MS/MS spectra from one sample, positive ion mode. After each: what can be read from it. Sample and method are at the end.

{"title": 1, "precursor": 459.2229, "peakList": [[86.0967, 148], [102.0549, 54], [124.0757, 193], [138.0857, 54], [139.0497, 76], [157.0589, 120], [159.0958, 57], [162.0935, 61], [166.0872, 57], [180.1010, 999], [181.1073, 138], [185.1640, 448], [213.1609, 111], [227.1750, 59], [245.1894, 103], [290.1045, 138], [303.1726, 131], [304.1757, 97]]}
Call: Low-mass fragments fit 139.0497 C6H7N2O2+, 124.0757 C7H10NO+, 102.0549 C4H8NO2+, 86.0967 C5H12N+. No confident formula. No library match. It comes off at 3.8 min.

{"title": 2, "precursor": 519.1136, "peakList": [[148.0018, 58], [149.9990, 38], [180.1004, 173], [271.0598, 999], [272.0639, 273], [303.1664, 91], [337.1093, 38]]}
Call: [M+H]+ of C24H22O13; a weak lead is Malonylgenistin, O=C(O)CC(=O)OCC1OC(Oc2cc(O)c3c(=O)c(-c4ccc(O)cc4)coc3c2)C(O)C(O)C1O or something close to it. Another ion of the same compound would help confirm this. It comes off at 3.8 min.
Peak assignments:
- 271.0598: C15H11O5+

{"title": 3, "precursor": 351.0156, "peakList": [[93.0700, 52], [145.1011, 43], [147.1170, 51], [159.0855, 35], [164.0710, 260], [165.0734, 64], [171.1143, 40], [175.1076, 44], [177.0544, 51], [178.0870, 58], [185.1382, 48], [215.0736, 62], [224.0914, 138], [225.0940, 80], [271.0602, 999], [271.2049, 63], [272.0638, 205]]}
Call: Low-mass fragments fit 147.1170 C11H15+, 93.0700 C7H9+. No confident formula. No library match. It comes off at 3.9 min.

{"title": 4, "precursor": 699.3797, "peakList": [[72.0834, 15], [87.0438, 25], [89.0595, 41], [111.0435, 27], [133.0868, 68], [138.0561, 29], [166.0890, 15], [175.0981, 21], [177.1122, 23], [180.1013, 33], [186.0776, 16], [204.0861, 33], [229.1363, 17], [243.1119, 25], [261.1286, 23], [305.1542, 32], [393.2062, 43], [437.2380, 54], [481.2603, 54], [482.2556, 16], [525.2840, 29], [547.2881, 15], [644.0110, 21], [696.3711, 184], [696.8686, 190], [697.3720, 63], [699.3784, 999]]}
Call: Low-mass fragments fit 89.0595 C4H9O2+, 87.0438 C4H7O2+. No confident formula. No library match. It comes off at 4.1 min.

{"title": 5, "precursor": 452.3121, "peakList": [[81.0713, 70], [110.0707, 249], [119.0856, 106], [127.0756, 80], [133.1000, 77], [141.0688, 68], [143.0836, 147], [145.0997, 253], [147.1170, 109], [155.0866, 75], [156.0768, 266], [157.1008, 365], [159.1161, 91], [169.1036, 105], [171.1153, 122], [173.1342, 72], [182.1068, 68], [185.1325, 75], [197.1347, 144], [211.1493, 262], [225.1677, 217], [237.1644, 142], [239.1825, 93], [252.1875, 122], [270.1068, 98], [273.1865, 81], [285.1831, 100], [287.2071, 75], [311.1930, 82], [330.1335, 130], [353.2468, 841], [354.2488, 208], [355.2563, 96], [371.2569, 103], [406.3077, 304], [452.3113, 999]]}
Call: Best ion formula, uncertain: C24H42N3O5+. It comes off at 4.6 min.
Peak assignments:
- 452.3113: precursor
- 406.3077: C23H40N3O3+ (loss of CH2O2)
- 353.2468: C22H31N3O+•
- 237.1644: C18H21+
- 185.1325: C14H17+
- 159.1161: C12H15+
- 157.1008: C12H13+
- 156.0768: C6H10N3O2+
- 147.1170: C11H15+
- 127.0756: C7H11O2+
- 119.0856: C9H11+
- 110.0707: C5H8N3+

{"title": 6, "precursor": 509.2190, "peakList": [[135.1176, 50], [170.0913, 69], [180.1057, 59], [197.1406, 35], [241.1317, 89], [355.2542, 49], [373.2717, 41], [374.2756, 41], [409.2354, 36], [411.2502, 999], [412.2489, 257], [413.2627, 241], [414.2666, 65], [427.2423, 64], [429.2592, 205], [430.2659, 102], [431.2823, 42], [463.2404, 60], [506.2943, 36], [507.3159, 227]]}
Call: Best ion formula, uncertain: C24H38NaO8S+. This spectrum alone may not be enough to confirm it. It comes off at 4.6 min.

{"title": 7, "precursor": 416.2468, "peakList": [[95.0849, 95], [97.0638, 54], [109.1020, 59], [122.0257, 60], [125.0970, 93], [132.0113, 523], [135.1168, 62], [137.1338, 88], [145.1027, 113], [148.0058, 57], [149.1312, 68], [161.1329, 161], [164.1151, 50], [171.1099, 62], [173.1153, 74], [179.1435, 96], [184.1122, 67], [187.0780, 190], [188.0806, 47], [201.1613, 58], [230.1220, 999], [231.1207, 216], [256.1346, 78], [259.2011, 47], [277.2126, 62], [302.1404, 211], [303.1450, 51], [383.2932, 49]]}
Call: Best ion formula, uncertain: C21H38NO5S+. A better scan would help confirm this. It comes off at 4.9 min.

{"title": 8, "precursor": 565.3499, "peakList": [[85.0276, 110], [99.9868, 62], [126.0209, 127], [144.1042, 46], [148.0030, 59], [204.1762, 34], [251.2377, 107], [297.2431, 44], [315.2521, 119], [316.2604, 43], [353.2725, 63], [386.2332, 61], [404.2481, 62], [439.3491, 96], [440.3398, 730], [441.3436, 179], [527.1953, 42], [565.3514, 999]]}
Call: Likely formula C27H52N2O8S ([M+H]+, ion C27H53N2O8S+). It comes off at 5.1 min.

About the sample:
Organism: Acinonyx jubatus
MS platform: maXis
Sample: method: C18 UHPLC, maXis Q-TOF, positive mode; material: feces; treatment: beef-only diet; extract: 50% methanol
Dataset: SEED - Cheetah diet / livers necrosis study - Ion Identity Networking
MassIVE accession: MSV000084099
